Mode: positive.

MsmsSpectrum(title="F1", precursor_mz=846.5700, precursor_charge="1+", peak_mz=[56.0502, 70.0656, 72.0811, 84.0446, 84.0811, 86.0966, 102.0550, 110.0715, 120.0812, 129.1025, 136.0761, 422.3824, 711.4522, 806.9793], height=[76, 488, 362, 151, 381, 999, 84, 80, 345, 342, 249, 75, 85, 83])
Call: By mass alone: 136.0761 C8H10NO+, 120.0812 C8H10N+, 110.0715 C5H8N3+, 102.0550 C4H8NO2+, 86.0966 C5H12N+, 84.0811 C5H10N+, 84.0446 C4H6NO+, 72.0811 C4H10N+, 70.0656 C4H8N+, 56.0502 C3H6N+. Often a marker: 136.0761 (tyrosine immonium), 120.0812 (phenylalanine immonium), 86.0966 (leucine or isoleucine immonium); isomers are possible. It comes off at 5.4 min.

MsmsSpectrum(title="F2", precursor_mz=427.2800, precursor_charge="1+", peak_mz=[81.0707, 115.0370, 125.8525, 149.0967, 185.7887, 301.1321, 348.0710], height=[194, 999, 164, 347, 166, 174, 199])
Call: By mass alone: 149.0967 C10H13O+, 81.0707 C6H9+. It comes off at 6.4 min.

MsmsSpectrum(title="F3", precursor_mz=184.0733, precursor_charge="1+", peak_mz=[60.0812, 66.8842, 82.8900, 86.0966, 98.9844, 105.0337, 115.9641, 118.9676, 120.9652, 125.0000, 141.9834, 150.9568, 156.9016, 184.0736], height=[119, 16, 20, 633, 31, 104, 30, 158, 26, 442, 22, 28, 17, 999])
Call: Tentatively Phosphocholine, C[N+](C)(C)CCOP(=O)([O-])O (C5H15NO4P, [M]+). It comes off at 5.9 min.
Possible structures for C5H14NO4P [M]+ (probability): Phosphocholine, C[N+](C)(C)CCOP(=O)([O-])O: 0.55; none of these: 0.45
Peak assignments: 60.0812 = C3H10N+; 86.0966 = C5H12N+; 98.9844 = H4O4P+; 125.0000 = C2H6O4P+; 184.0736 = precursor

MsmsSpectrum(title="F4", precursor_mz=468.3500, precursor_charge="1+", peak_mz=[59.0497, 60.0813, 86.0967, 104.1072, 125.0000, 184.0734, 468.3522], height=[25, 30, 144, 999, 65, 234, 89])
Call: By mass alone: 104.1072 C5H14NO+, 86.0967 C5H12N+. Often a marker: 104.1072 (choline); isomers are possible. It comes off at 6.0 min.

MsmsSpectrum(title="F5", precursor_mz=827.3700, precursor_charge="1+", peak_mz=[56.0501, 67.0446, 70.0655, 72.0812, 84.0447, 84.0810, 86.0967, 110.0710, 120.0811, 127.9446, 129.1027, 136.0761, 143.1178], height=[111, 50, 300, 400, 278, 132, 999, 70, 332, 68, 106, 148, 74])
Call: By mass alone: 136.0761 C8H10NO+, 120.0811 C8H10N+, 110.0710 C5H8N3+, 86.0967 C5H12N+, 84.0810 C5H10N+, 84.0447 C4H6NO+, 72.0812 C4H10N+, 70.0655 C4H8N+, 56.0501 C3H6N+. Often a marker: 120.0811 (phenylalanine immonium), 86.0967 (leucine or isoleucine immonium), 84.0447 (glutamate or glutamine fragment); isomers are possible. It comes off at 5.9 min.

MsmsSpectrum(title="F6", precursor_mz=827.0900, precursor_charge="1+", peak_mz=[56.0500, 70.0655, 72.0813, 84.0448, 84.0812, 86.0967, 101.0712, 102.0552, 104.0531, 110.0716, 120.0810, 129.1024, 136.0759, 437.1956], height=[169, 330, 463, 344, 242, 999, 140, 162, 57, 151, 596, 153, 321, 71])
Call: By mass alone: 136.0759 C8H10NO+, 120.0810 C8H10N+, 110.0716 C5H8N3+, 102.0552 C4H8NO2+, 101.0712 C4H9N2O+, 86.0967 C5H12N+, 84.0812 C5H10N+, 84.0448 C4H6NO+, 72.0813 C4H10N+, 70.0655 C4H8N+, 56.0500 C3H6N+. Often a marker: 136.0759 (tyrosine immonium), 120.0810 (phenylalanine immonium), 110.0716 (histidine immonium); isomers are possible. It comes off at 5.5 min.

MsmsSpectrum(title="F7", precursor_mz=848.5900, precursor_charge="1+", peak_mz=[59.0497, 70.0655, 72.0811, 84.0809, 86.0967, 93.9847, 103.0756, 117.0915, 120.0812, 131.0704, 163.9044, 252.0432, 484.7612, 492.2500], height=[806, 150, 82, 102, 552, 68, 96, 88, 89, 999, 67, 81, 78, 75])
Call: By mass alone: 131.0704 C6H11O3+, 120.0812 C8H10N+, 117.0915 C6H13O2+, 103.0756 C5H11O2+, 86.0967 C5H12N+, 84.0809 C5H10N+, 72.0811 C4H10N+, 70.0655 C4H8N+, 59.0497 C3H7O+. Often a marker: 86.0967 (leucine or isoleucine immonium), 70.0655 (proline immonium); isomers are possible. It comes off at 6.1 min.

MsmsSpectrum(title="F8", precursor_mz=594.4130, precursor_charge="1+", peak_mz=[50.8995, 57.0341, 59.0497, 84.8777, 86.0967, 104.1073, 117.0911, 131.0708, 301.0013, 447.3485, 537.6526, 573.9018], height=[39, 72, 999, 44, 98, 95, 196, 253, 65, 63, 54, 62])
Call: Formula candidates: C30H61NO8P+ (score 0.64, explains 79%). Top candidate: [M+H]+ of C30H60NO8P. If C30H61NO8P+: peaks explained: 447.3485 C28H47O4+, 131.0708 C6H11O3+, 117.0911 C6H13O2+, 104.1073 C5H14NO+, 86.0967 C5H12N+, 59.0497 C3H7O+, 57.0341 C3H5O+. It comes off at 6.3 min.

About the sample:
Organism: Mus musculus
Mass spectrometer: Q Exactive
Study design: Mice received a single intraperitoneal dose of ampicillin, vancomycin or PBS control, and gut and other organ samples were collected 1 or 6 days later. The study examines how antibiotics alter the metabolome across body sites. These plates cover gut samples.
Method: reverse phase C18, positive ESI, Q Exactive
Extract: methanol-water (1:1)
Material: caecum
Data set: ABX 3D Mouse Plates 1-16
